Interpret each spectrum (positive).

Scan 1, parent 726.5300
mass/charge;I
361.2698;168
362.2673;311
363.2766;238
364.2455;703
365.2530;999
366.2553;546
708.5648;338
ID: Tentative composition C41H75NO7P+. The selected precursor is its M+2 isotope peak. Estimated probability 0.78. It comes off at 2554 s.

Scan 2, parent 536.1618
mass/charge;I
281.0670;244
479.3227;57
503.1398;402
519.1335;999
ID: Likely siloxane background ion. A better scan would help confirm this. Estimated probability 0.93. It comes off at 2514 s.

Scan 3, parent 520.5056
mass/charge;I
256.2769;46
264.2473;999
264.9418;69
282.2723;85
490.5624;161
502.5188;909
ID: Composition C34H66NO2+; not identified further. A better scan would help confirm this. Some main peaks are unassigned, so the spectrum may be mixed. It comes off at 2635 s.

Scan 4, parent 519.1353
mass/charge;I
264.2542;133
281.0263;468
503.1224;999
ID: Likely siloxane background ion. A better scan would help confirm this. Estimated probability 0.93. It comes off at 2486 s.

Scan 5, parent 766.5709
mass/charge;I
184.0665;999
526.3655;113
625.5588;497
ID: Tentative composition C44H81NO7P+. It comes off at 2488 s.

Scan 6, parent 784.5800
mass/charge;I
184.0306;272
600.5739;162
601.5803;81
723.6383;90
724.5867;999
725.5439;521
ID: Tentative composition C44H83NO8P+. A better scan would help confirm this. It comes off at 2576 s.

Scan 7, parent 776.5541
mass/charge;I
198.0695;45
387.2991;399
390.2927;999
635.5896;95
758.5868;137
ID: Composition C45H79NO7P+; not identified further. A better scan would help confirm this. It comes off at 2593 s.

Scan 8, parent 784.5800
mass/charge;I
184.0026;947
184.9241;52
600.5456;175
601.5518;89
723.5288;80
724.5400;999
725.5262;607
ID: Tentative composition C44H83NO8P+. It comes off at 2638 s.

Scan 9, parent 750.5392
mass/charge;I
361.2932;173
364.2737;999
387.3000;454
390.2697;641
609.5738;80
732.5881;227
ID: Tentative composition C43H77NO7P+. Likely class: Glycerophospholipids. Estimated probability 0.90. It comes off at 2592 s.
Peak formulas, by exact mass: 387.3000: C22H44O3P+

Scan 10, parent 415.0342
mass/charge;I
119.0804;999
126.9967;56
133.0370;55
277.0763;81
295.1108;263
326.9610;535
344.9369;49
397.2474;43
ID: Small ions: 119.0804 C4H11N2O2+. Tentative formulas, best first: C16H16ClN2O7S+, score 0.19. It comes off at 2486 s.

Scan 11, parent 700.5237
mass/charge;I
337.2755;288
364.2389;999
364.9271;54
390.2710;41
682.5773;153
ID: Composition C39H75NO7P+; not identified further. Likely class: Glycerophospholipids. A better scan would help confirm this. Estimated probability 0.97. It comes off at 2616 s.
Peak formulas, by exact mass: 337.2755: C24H35N+•

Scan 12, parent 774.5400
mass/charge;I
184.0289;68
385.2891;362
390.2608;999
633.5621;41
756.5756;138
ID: Composition C45H77NO7P+; not identified further. Likely class: Glycerophospholipids. A better scan would help confirm this. Estimated probability 0.97. It comes off at 2484 s.
Peak formulas, by exact mass: 390.2608: C23H36NO4+

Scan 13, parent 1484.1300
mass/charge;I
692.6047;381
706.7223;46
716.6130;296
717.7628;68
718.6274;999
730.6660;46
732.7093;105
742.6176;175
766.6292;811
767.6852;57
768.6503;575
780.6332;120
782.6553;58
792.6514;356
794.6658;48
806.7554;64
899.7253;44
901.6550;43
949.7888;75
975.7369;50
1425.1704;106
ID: Tentative composition C84H161N2O14P2+. Another ion of the same compound would help confirm this. Some main peaks are unassigned, so the spectrum may be mixed. It comes off at 2503 s.

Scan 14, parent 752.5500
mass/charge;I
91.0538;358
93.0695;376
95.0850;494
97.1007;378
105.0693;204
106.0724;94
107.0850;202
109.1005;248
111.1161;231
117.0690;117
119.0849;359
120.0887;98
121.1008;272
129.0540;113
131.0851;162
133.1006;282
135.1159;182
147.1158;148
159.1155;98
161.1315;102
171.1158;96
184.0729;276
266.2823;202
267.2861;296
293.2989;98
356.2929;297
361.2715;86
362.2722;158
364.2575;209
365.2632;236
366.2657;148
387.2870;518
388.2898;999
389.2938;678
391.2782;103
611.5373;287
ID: Small ions: 171.1158 C13H15+, 161.1315 C12H17+, 159.1155 C12H15+, 147.1158 C11H15+, 135.1159 C10H15+, 133.1006 C10H13+, 131.0851 C10H11+, 129.0540 C6H9O3+, 121.1008 C9H13+, 119.0849 C9H11+, 117.0690 C9H9+, 111.1161 C8H15+, 109.1005 C8H13+, 107.0850 C8H11+, 105.0693 C8H9+, 97.1007 C7H13+, 95.0850 C7H11+, 93.0695 C7H9+, 91.0538 C7H7+. It comes off at 2634 s.

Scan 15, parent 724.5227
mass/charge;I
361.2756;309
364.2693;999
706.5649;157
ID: Tentative composition C41H75NO7P+. It comes off at 2597 s.

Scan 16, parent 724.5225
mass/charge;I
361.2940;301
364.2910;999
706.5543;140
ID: Composition C41H75NO7P+; not identified further. A better scan would help confirm this. It comes off at 2534 s.

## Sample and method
Organism: Homo sapiens
Acquired on: LTQ Orbitrap Velos
Preparation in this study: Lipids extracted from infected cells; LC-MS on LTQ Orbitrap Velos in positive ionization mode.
Sample: material: cells; treatment: mock infection; method: lipidomics, positive ionization, LTQ Orbitrap Velos; dose: MOI 5; time: 72 h post-infection; strain: 2B4
Study: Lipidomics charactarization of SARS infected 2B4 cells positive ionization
Keywords: proteomics
